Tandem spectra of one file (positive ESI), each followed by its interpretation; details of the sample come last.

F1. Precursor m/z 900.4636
strong (>30%): 481.2955 [C30H41O5+]
medium (5-30%): 85.0284 [C4H5O2+] 91.0389 [C3H7O3+] 95.0491 [C6H7O+] 97.0648 [C6H9O+] 111.0804 [C7H11O+] 123.0801 [C8H11O+] 127.0390 [C6H7O3+] 145.0496 [C6H9O4+] 161.0959 [C11H13O+] 163.0604 [C6H11O5+] 189.1275 [C13H17O+] 421.2733 [C28H37O3+] 463.2836 [C30H39O4+] 499.3079 [C30H43O6+]
weak (<5%): 109.1013 135.0804 147.1164 [C11H15+] 151.1118 159.1166 171.1170 175.1120 199.1478 [C15H19+] 231.1398 257.1539 265.1967 343.2281 445.2721 [C30H37O3+]
Call: C44H70NO18+; most likely C44H66O18 as [M+NH4]+. No structure assigned. A better scan would help confirm this. It comes off at 3.6 min.

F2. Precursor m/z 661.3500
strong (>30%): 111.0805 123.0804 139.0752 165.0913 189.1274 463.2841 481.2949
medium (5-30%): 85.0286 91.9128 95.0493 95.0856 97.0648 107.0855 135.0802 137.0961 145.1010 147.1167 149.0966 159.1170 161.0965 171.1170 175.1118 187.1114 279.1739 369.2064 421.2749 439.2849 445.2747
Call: Small ions: 171.1170 C13H15+, 159.1170 C12H15+, 149.0966 C10H13O+, 147.1167 C11H15+, 145.1010 C11H13+, 137.0961 C9H13O+, 123.0804 C8H11O+, 111.0805 C7H11O+, 107.0855 C8H11+, 97.0648 C6H9O+, 95.0856 C7H11+, 95.0493 C6H7O+, 85.0286 C4H5O2+. Candidate ion formulas, none certain: C36H54O9P+, score 0.16. It comes off at 3.7 min.

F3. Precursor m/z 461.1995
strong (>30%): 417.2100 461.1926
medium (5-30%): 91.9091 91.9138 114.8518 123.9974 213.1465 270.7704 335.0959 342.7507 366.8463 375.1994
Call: Neutral losses: CO2 to 417.2100, C3H2O3 to 375.1994. Candidate ion formulas, none certain: C19H34NaO11+, score 0.29. It comes off at 3.2 min.

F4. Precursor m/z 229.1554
strong (>30%): 86.0966 [C5H12N+] 116.0707 [C5H10NO2+]
medium (5-30%): 229.1548 [C11H21N2O3+ (precursor)]
Call: Tentatively H-Ile-Pro-OH, CCC(C)C(N)C(=O)N1CCCC1C(=O)O or a related isomer (C11H20N2O3, [M+H]+). Likely class: Carboxylic acids and derivatives. It comes off at 0.7 min.
Candidates for C11H20N2O3 [M+H]+, with the chance of each: H-Ile-Pro-OH, CCC(C)C(N)C(=O)N1CCCC1C(=O)O 38% | Leucylproline, CC(C)CC(N)C(=O)N1CCCC1C(=O)O 8% | none of these 54%

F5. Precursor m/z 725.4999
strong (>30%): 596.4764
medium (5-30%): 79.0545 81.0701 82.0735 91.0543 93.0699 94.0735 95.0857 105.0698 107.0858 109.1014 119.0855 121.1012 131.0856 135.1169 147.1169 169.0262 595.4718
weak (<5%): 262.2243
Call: Small ions: 147.1169 C11H15+, 135.1169 C10H15+, 131.0856 C10H11+, 121.1012 C9H13+, 119.0855 C9H11+, 109.1014 C8H13+, 107.0858 C8H11+, 105.0698 C8H9+, 95.0857 C7H11+, 93.0699 C7H9+, 91.0543 C7H7+, 81.0701 C6H9+, 79.0545 C6H7+. It comes off at 6.0 min.

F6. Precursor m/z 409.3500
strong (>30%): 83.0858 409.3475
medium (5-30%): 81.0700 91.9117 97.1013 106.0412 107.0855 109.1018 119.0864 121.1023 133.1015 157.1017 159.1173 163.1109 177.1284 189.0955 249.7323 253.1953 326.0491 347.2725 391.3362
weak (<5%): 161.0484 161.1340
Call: Small ions: 159.1173 C12H15+, 157.1017 C12H13+, 133.1015 C10H13+, 109.1018 C8H13+, 107.0855 C8H11+, 97.1013 C7H13+, 83.0858 C6H11+, 81.0700 C6H9+. Candidate ion formulas, none certain: C26H49OS+, score 0.09. It comes off at 6.0 min.

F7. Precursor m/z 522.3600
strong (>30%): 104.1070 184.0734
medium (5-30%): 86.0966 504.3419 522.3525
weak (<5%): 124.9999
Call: Small ions: 104.1070 C5H14NO+, 86.0966 C5H12N+. Possible markers: 104.1070 (choline). It comes off at 5.2 min.

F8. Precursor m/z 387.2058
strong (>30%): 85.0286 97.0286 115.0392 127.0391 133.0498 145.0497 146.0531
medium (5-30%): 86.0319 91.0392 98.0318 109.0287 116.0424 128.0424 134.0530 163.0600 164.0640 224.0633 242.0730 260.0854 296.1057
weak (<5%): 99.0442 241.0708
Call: C15H32NO10+; most likely C15H28O10 as [M+NH4]+. No structure assigned. The selected precursor is its M+1 isotope peak. It comes off at 1.4 min.

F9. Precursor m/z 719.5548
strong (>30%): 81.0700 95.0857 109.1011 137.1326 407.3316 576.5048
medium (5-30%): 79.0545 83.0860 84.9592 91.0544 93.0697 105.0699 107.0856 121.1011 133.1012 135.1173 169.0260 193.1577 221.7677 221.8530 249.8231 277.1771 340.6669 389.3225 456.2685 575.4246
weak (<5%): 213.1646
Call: Small ions: 137.1326 C10H17+, 135.1173 C10H15+, 133.1012 C10H13+, 121.1011 C9H13+, 109.1011 C8H13+, 107.0856 C8H11+, 105.0699 C8H9+, 95.0857 C7H11+, 93.0697 C7H9+, 91.0544 C7H7+, 83.0860 C6H11+, 81.0700 C6H9+, 79.0545 C6H7+. It comes off at 7.4 min.

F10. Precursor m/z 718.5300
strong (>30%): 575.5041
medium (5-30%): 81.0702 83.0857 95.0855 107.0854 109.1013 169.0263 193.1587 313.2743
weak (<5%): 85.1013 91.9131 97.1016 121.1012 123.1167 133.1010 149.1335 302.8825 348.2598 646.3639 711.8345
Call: Tentative composition C39H75NO8P+. The selected precursor is its M+2 isotope peak. It comes off at 7.4 min.

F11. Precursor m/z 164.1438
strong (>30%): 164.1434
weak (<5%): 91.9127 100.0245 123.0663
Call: Tentative composition C11H18N+. It comes off at 4.4 min.

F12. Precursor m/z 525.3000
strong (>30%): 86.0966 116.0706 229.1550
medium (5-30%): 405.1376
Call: Candidate ion formulas, none certain: C27H45N2O6S+, score 0.66. If C27H45N2O6S+: peaks explained: 229.1550 C11H21N2O3+, 116.0706 C5H10NO2+, 86.0966 C5H12N+. It comes off at 0.7 min.

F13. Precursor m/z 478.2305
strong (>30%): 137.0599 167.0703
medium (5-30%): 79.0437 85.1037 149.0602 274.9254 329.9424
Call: Candidate ion formulas, none certain: C21H36NO11+, score 0.13. It comes off at 1.7 min.

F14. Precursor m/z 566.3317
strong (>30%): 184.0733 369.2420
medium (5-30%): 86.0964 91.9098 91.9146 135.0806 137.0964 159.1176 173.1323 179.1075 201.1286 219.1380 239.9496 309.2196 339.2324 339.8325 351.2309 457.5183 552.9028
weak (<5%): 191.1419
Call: Small ions: 173.1323 C13H17+, 159.1176 C12H15+, 137.0964 C9H13O+, 135.0806 C9H11O+, 86.0964 C5H12N+. It comes off at 3.6 min.

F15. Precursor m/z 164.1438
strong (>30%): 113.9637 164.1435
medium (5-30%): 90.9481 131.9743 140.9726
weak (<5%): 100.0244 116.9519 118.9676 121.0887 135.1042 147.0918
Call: Tentative composition C11H18N+. This spectrum alone may not be enough to confirm it. It comes off at 7.8 min.

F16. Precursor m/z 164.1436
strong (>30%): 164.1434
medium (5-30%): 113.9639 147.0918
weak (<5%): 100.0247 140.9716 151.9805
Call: Tentative composition C11H18N+. It comes off at 4.8 min.

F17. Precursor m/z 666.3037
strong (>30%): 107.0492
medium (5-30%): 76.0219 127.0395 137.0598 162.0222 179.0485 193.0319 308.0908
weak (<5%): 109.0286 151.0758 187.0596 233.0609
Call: Small ions: 127.0395 C6H7O3+, 107.0492 C7H7O+. It comes off at 2.3 min.

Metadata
Species: Cucumis melo
Mass spectrometer: Q Exactive
Preparation in this study: Melon root extracts analysed by LC-MS/MS on a Q Exactive; root sections start, middle and end sampled 5 days after bacterization.
Sample: time: 5 days; material: root, start section
Study: bacterized roots
